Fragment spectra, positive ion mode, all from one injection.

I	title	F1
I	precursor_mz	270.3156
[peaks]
44.9937[13]
48.9631[14]
95.0602[21]
99.0779[13]
99.9464[14]
107.0845[17]
110.0721[24]
114.1269[15]
124.9962[14]
139.0236[15]
152.0441[15]
156.1760[41] = C10H22N+
158.1905[410] = C10H24N+
159.1932[24]
170.9776[14]
174.9171[17]
185.2311[14]
186.2207[36] = C12H28N+ (C6H12 lost)
244.1093[14]
254.8718[16]
255.2306[14]
270.3151[1000] = C18H40N+ (precursor)
Result: Best ion formula, uncertain: C18H40N+. Elutes at 368 s.

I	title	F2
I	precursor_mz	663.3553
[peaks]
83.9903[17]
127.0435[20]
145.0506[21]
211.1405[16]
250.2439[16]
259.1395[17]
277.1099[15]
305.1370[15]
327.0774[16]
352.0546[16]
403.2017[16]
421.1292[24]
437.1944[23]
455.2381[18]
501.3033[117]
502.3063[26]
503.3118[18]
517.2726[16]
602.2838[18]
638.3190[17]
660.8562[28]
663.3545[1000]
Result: Losses from the precursor: C6H10O5 to 501.3033. Elutes at 368 s.

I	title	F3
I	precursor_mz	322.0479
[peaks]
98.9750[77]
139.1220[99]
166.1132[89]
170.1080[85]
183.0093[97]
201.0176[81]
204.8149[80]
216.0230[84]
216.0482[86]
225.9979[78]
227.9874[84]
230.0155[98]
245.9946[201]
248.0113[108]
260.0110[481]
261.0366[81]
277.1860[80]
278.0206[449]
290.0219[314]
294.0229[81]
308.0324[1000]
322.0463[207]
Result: Losses from the precursor: CH4O to 290.0219. Ranked ion formulas (unconfirmed): C13H12N3O5S+ (78% of fragment height). Elutes at 370 s.

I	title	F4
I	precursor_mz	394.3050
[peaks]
60.9759[76]
83.0600[83] = C4H7N2+
98.9749[66]
109.1037[66]
110.0703[1000] = C5H8N3+
112.0888[59]
121.1021[56] = C9H13+
137.1128[55]
156.0754[640] = C6H10N3O2+
157.0578[55]
168.9871[58]
175.1167[66]
212.8788[79]
225.0931[56]
267.1662[58]
283.0811[60]
314.1446[87]
329.1691[64]
355.1679[59]
379.0060[59]
379.3187[76]
394.3056[144] = C22H40N3O3+ (precursor)
Result: [M+H]+ of C22H39N3O3; a weak lead is C16:0 N-Acyl Histidine, CCCCCCCCCCCCCCCC(=O)NC(Cc1cnc[nH]1)C(=O)O or something close to it. Elutes at 371 s.
Ranked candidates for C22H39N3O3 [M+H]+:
0.24 C16:0 N-Acyl Histidine, CCCCCCCCCCCCCCCC(=O)NC(Cc1cnc[nH]1)C(=O)O
0.76 none of these

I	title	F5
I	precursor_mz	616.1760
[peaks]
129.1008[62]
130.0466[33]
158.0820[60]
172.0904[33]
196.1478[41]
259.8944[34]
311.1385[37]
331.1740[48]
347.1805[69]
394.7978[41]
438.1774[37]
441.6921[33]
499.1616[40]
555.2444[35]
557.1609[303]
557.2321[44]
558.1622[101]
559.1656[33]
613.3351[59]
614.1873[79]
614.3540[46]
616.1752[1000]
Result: Not annotated. Elutes at 385 s.

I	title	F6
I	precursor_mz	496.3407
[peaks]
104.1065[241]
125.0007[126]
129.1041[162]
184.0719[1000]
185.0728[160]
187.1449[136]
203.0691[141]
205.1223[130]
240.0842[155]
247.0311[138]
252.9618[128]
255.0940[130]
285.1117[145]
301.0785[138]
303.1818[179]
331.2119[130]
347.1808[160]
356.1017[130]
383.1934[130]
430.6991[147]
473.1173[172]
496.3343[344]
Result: Best ion formula, uncertain: C24H51NO7P+. Elutes at 397 s.

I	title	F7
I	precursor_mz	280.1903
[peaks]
105.0318[44] = C7H5O+
109.0699[41]
109.1013[67] = C8H13+
112.0889[41]
133.0515[40]
133.0997[44] = C10H13+
134.0600[42] = C8H8NO+
136.1089[144]
137.0935[82]
149.0250[69] = C8H5O3+
150.0916[315] = C9H12NO+
151.0963[60]
152.1071[101] = C9H14NO+
152.9572[51]
165.0909[43] = C10H13O2+
182.1153[94]
195.0894[255]
196.0853[65]
224.1281[1000] = C12H18NO3+ (C4H8 lost)
225.1313[215]
250.1411[75] = C14H20NO3+ (C2H6 lost)
280.1906[675] = C16H26NO3+ (precursor)
Result: Ion C16H26NO3+, likely [M+H]+ of C16H25NO3; structure open. Elutes at 398 s.

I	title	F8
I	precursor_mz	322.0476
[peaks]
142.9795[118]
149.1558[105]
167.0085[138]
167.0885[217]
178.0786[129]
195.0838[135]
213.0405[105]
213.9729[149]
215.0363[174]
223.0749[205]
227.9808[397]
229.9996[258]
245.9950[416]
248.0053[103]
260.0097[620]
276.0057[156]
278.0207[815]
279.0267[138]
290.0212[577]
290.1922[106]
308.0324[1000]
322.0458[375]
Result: Losses from the precursor: CH4O to 290.0212, C2H6O to 276.0057. Elutes at 402 s.

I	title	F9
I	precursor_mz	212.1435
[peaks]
91.0547[55] = C7H7+
92.0485[131] = C6H6N+
93.0576[102]
95.0826[61]
99.0898[56]
100.9745[78]
103.0558[143] = C8H7+
118.0647[61] = C8H8N+ (C7H10 lost)
120.0810[1000] = C8H10N+ (C7H8 lost)
120.1036[73]
121.0835[113]
122.0886[77]
122.9996[62]
130.0874[133]
138.1277[96]
153.0685[82] = C12H9+ (C3H9N lost)
154.0767[72]
161.0262[58]
169.0886[139]
170.0945[245]
181.9935[64]
212.1433[616] = C15H18N+ (precursor)
Result: Ion C15H18N+, likely [M+H]+ of C15H17N; structure open. Elutes at 433 s.
Ranked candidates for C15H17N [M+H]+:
0.29 N-phenyl-4-propan-2-ylaniline, CC(C)c1ccc(Nc2ccccc2)cc1
0.71 none of these

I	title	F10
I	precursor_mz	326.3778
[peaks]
48.0122[18]
66.9570[21]
84.9128[17]
85.1108[25]
95.0816[17]
107.0867[18]
123.1165[18]
144.0798[27]
149.1486[20]
163.1496[18]
171.0115[19]
179.8732[18]
184.2061[38] = C12H26N+
186.1041[18]
186.2218[356] = C12H28N+
187.2256[40]
205.1252[19]
212.0814[17]
218.1336[22]
218.2335[18]
269.3362[17]
326.3781[1000] = C22H48N+ (precursor)
Result: [M]+ of C22H48N; a weak lead is Didecyl-dimethylammonium, CCCCCCCCCC[N+](C)(C)CCCCCCCCCC or something close to it. Elutes at 437 s.
Ranked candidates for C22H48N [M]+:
0.61 Didecyl-dimethylammonium, CCCCCCCCCC[N+](C)(C)CCCCCCCCCC
0.39 none of these

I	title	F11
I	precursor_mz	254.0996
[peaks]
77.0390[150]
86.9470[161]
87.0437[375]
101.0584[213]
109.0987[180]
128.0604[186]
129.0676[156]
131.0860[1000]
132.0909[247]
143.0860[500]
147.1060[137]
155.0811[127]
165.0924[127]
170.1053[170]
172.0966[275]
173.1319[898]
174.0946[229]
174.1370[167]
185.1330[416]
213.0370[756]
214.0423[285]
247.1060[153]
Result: Small ions: 87.0437 C4H7O2+. Elutes at 443 s.

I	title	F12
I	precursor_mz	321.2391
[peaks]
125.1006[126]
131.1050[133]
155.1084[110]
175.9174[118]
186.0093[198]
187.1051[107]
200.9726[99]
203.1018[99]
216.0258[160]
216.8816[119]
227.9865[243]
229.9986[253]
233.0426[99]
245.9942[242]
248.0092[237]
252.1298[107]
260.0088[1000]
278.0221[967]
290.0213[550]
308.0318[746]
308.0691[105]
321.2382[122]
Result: Small ions: 155.1084 C9H15O2+. Elutes at 444 s.

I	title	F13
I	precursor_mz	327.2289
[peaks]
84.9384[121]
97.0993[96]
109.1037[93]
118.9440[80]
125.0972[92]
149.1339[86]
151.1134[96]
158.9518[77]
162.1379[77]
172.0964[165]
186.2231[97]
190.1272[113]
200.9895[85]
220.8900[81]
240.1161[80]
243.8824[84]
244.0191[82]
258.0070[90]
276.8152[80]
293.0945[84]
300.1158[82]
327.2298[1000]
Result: Composition C20H32NaO2+; not identified further. Another ion of the same compound would help confirm this. Elutes at 449 s.

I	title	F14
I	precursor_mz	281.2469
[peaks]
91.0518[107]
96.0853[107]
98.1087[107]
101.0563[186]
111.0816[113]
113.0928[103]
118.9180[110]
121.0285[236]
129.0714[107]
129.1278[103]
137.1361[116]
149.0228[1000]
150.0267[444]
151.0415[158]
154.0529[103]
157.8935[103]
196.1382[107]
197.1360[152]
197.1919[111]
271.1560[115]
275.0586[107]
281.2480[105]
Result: Best ion formula, uncertain: C18H33O2+. This scan alone may not settle the call. Much of the strong signal is not assigned to this ion. Elutes at 450 s.

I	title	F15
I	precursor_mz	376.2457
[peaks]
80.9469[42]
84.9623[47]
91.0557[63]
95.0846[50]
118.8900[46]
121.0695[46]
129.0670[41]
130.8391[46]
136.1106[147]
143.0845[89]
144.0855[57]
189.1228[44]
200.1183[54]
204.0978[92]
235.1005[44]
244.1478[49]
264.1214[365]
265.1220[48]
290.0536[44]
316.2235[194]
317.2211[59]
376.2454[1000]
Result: Best ion formula, uncertain: C22H34NO4+. This scan alone may not settle the call. Elutes at 459 s.

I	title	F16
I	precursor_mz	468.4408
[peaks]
86.0578[62]
89.0580[67]
102.0903[295] = C5H12NO+
104.8461[69]
130.0852[66] = C6H12NO2+
152.0269[62]
153.0408[61]
161.1373[64]
172.0998[120]
176.1154[68]
254.0973[101]
285.0849[87]
311.2930[505] = C20H39O2+
311.3365[84]
312.2945[130]
328.3196[161] = C20H42NO2+
355.0747[60]
368.3520[1000] = C23H46NO2+
369.3543[424]
370.3625[60]
422.2389[111]
468.4421[546] = C29H58NO3+ (precursor)
Result: Best ion formula, uncertain: C29H58NO3+. Elutes at 464 s.

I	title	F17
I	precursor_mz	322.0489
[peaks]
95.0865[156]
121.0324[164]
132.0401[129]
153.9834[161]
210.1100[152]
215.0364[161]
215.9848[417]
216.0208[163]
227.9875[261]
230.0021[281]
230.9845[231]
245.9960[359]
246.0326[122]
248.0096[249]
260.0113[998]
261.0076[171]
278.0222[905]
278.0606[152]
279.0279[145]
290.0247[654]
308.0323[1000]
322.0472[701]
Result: Losses from the precursor: CH4O to 290.0247, CO2 to 278.0606, C3H9NO2 to 230.9845. Ranked ion formulas (unconfirmed): C13H12N3O5S+ (92% of fragment height). Top candidate: [M+H]+ of C13H11N3O5S. Assuming C13H12N3O5S+: main product ions: 308.0323 C12H10N3O5S+, 290.0247 C12H8N3O4S+, 278.0606 C12H12N3O3S+, 278.0222 C11H8N3O4S+, 260.0113 C11H6N3O3S+, 246.0326 C11H8N3O2S+, 132.0401 C3H6N3O3+. Elutes at 477 s.

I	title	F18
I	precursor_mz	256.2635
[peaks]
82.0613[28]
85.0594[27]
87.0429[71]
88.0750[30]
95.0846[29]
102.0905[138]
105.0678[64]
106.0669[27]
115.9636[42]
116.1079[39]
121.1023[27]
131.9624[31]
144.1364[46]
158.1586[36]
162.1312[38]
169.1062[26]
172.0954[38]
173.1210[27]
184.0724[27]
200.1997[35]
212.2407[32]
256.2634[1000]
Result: Best ion formula, uncertain: C16H34NO+. Elutes at 483 s.

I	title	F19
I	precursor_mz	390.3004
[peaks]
103.0546[66] = C8H7+
104.0559[66]
107.0786[63]
120.0804[1000] = C8H10N+
121.0837[112]
131.0508[90] = C9H7O+
149.0215[210]
149.0637[73]
150.0361[80]
166.0868[231] = C9H12NO2+
170.0537[68]
179.1010[58]
206.1201[66] = C12H16NO2+
219.0713[65]
225.0607[57]
226.0459[59]
231.0282[58]
254.1142[57]
289.6916[72]
323.1566[63]
325.1393[62]
349.2297[60]
Result: [M+H]+ of C24H39NO3; probably Phe-C15:0, CCCCCCCCCCCCCCC(=O)NC(Cc1ccccc1)C(=O)O or a near isomer. Class: Carboxylic acids and derivatives. Elutes at 489 s.
Ranked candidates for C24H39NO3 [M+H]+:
0.21 Phe-C15:0, CCCCCCCCCCCCCCC(=O)NC(Cc1ccccc1)C(=O)O
0.79 none of these

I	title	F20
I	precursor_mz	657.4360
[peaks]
107.0481[56] = C7H7O+
149.0590[103] = C9H9O2+
161.0815[41] = C7H13O4+
163.1124[204] = C11H15O+
219.1743[159] = C15H23O+
259.1694[208] = C17H23O2+
260.1719[40]
267.1231[1000] = C14H19O5+
268.1262[136]
323.1862[963] = C18H27O5+
324.1882[216]
325.1916[40]
379.2482[53] = C22H35O5+
415.1750[261] = C23H27O7+
416.1800[65]
433.1859[142] = C23H29O8+
434.1897[55]
471.2374[180] = C27H35O7+
472.2406[50]
489.2470[43] = C27H37O8+
527.2994[218] = C31H43O7+
528.3021[73]
Result: Tentatively CC(C)(C)c1cc(CCC(=O)OCC(CO)(CO)COC(=O)CCc2cc(C(C)(C)C)c(O)c(C(C)(C)C)c2)cc(C(C)(C)C)c1O (C39H60O8, [M+H]+). Elutes at 499 s.
Ranked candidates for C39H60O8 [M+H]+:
0.65 CC(C)(C)c1cc(CCC(=O)OCC(CO)(CO)COC(=O)CCc2cc(C(C)(C)C)c(O)c(C(C)(C)C)c2)cc(C(C)(C)C)c1O
0.07 CC(C)(C)c1cc(CCC(=O)OCC(C)(COC(=O)CCc2cc(C(C)(C)C)c(O)c(C(C)(C)C)c2)C(O)O)cc(C(C)(C)C)c1O
0.28 none of these

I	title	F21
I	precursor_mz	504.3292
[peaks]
158.0819[70] = C7H12NO3+
163.1130[135] = C11H15O+
181.1189[73] = C9H18NaO2+
184.8918[80]
190.1252[106]
208.1320[90]
236.1289[166] = C13H18NO3+
237.1307[66]
249.1074[101] = C12H18NaO4+
252.1252[118] = C13H18NO4+
254.1376[165]
305.1709[88] = C16H26NaO4+
332.1832[185] = C17H27NNaO4+
333.1893[88]
392.2046[271] = C19H31NNaO6+
393.2065[80]
442.2934[92]
444.3079[454] = C25H43NNaO4+ (C2H4O2 lost)
445.3122[111]
446.3105[68]
502.3134[107]
504.3302[1000] = C27H47NNaO6+ (precursor)
Result: Ion C27H47NNaO6+, likely [M+Na]+ of C27H47NO6; structure open. This scan alone may not settle the call. Elutes at 512 s.

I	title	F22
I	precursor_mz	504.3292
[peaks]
121.0653[77] = C8H9O+
163.1128[129] = C11H15O+
185.8894[90]
190.1218[235]
191.1239[77]
208.1315[130]
216.0976[103]
218.1221[84]
234.1129[72]
236.1280[474]
237.1303[163]
249.1091[72] = C12H18NaO4+
252.1240[120] = C13H18NO4+
254.1361[144]
332.1868[145] = C17H27NNaO4+
333.1868[108]
388.2502[88] = C21H35NNaO4+
392.2012[198] = C19H31NNaO6+
444.3107[401]
445.3162[96]
448.2716[82] = C23H39NNaO6+ (C4H8 lost)
504.3296[1000] = C27H47NNaO6+ (precursor)
Result: Ion C27H47NNaO6+, likely [M+Na]+ of C27H47NO6; structure open. This scan alone may not settle the call. Elutes at 514 s.

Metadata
Source given for the study: environmental samples
Instrument: maXis
Preparation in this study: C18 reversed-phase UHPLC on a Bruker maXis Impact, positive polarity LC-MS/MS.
Setting: cave
Material: bacterial isolate
Study: Cave Bacteria Metabolic Profiling
Tags: Cave Bacteria
